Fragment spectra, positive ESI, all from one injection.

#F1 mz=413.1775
[81.034 [14] <C5H5O+>, 81.070 [19] <C6H9+>, 95.049 [13] <C6H7O+>, 95.086 [30] <C7H11+>, 97.101 [14] <C7H13+>, 99.044 [19] <C5H7O2+>, 107.086 [15] <C8H11+>, 109.101 [19] <C8H13+>, 119.086 [15] <C9H11+>, 125.096 [27] <C8H13O+>, 127.076 [14] <C7H11O2+>, 145.101 [14] <C11H13+>, 153.091 [19] <C9H13O2+>, 209.118 [22] <C12H17O3+>, 211.133 [15] <C12H19O3+>, 277.216 [20], 279.232 [23], 413.178 [100] <precursor>]
Result: Tentative composition C18H30NaO9+. This ion alone may not settle the call. Estimated probability 0.51. Retention 209 s.

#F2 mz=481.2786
[95.086 [55] <C7H11+>, 107.049 [39] <C7H7O+>, 109.101 [42] <C8H13+>, 137.096 [40] <C9H13O+>, 145.101 [49] <C11H13+>, 159.117 [41] <C12H15+>, 161.133 [43] <C12H17+>, 171.117 [58] <C13H15+>, 173.133 [49] <C13H17+>, 187.149 [54] <C14H19+>, 243.138 [58] <C16H19O2+>, 273.185 [45] <C18H25O2+>, 283.169 [43], 309.185 [46], 315.232 [100] <C21H31O2+>, 327.195 [39], 339.233 [41] <C23H31O2+>, 375.253 [39] <C23H35O4+>]
Result: Tentative composition C26H41O8+. Estimated probability 0.84. Retention 210 s.

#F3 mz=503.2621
[55.055 [12] <C4H7+>, 81.070 [11] <C6H9+>, 93.070 [16] <C7H9+>, 95.086 [18] <C7H11+>, 99.044 [17] <C5H7O2+>, 107.086 [12] <C8H11+>, 109.101 [25] <C8H13+>, 121.101 [13] <C9H13+>, 123.081 [14] <C8H11O+>, 125.096 [22] <C8H13O+>, 126.092 [22], 127.112 [12] <C8H15O+>, 143.107 [14] <C8H15O2+>, 147.117 [11] <C11H15+>, 180.102 [15], 345.145 [16], 361.141 [35], 503.262 [100] <precursor>]
Result: Tentative composition C26H40NaO8+. This ion alone may not settle the call. Estimated probability 0.75. Retention 210 s.

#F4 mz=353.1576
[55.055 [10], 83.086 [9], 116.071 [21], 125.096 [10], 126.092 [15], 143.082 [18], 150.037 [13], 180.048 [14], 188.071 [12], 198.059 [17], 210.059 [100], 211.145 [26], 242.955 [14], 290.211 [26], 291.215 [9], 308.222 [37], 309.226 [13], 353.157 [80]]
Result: Ion formula C16H26NaO7+; adduct and structure open. This ion alone may not settle the call. Retention 211 s.

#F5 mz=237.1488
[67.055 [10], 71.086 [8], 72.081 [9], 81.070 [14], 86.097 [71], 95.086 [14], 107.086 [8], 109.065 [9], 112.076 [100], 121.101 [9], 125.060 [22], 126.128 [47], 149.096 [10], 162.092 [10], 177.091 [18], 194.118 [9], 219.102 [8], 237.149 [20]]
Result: Fragments with one fitting formula: 149.096 C10H13O+, 126.128 C8H16N+, 125.060 C7H9O2+, 121.101 C9H13+, 109.065 C7H9O+, 107.086 C8H11+, 95.086 C7H11+, 86.097 C5H12N+, 81.070 C6H9+, 72.081 C4H10N+, 71.086 C5H11+, 67.055 C5H7+. Possible markers: 86.097 (leucine or isoleucine immonium). Retention 212 s.

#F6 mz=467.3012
[69.070 [31] <C5H9+>, 81.070 [33] <C6H9+>, 95.086 [28] <C7H11+>, 97.101 [32] <C7H13+>, 107.086 [27] <C8H11+>, 109.101 [81] <C8H13+>, 113.096 [44] <C7H13O+>, 123.081 [26] <C8H11O+>, 125.096 [45] <C8H13O+>, 127.112 [100] <C8H15O+>, 151.076 [24] <C9H11O2+>, 173.133 [22] <C13H17+>, 187.149 [26] <C14H19+>, 189.112 [28] <C9H17O4+>, 227.128 [31] <C12H19O4+>, 245.139 [42] <C12H21O5+>, 266.102 [27], 345.145 [54]]
Result: Tentative composition C26H43O7+. Estimated probability 0.60. Retention 212 s.

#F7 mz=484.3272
[55.055 [17] <C4H7+>, 69.070 [100] <C5H9+>, 81.070 [14] <C6H9+>, 95.086 [20] <C7H11+>, 97.101 [28] <C7H13+>, 109.065 [9] <C7H9O+>, 109.101 [23] <C8H13+>, 111.117 [27] <C8H15+>, 113.096 [24] <C7H13O+>, 123.081 [11] <C8H11O+>, 123.117 [11] <C9H15+>, 125.096 [43] <C8H13O+>, 127.112 [28] <C8H15O+>, 143.107 [34] <C8H15O2+>, 180.102 [8] <C10H14NO2+>, 215.128 [22] <C11H19O4+>, 323.079 [16], 361.275 [10] <C23H37O3+>]
Result: Tentative composition C26H46NO7+. Estimated probability 0.68. Retention 212 s.

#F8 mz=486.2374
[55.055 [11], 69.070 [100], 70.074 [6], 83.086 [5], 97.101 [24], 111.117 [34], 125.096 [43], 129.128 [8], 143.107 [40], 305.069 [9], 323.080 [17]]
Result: Fragments with one fitting formula: 143.107 C8H15O2+, 129.128 C8H17O+, 125.096 C8H13O+, 111.117 C8H15+, 97.101 C7H13+, 83.086 C6H11+, 69.070 C5H9+, 55.055 C4H7+. Formula candidates: C22H37N3O7P+, score 0.16. Retention 213 s.

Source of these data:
Organism or sample type: Homo sapiens
Acquired on: Q Exactive
Study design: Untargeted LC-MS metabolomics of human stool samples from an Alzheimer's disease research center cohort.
Sample metadata: material: stool
Title: U19 Stanford ADRC Samples
Tags: metabolomics, stool samples
